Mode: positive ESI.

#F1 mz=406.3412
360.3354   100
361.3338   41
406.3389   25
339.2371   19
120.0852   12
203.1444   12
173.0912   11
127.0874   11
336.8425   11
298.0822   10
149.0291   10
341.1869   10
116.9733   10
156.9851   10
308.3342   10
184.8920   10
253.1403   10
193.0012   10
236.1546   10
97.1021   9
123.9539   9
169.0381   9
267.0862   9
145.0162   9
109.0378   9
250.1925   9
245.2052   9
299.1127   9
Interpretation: Losses from the precursor: CH2O2 to 360.3354. Fragments with one fitting formula: 97.1021 C7H13+. Candidate ion formulas, none certain: C24H44N3O2+ (47% of fragment height). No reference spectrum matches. Retention 12.6 min.

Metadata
Species: Homo sapiens
Acquired on: maXis
Study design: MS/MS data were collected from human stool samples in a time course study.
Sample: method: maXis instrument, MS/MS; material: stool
Project: Human Stool Study from Human Stool
MassIVE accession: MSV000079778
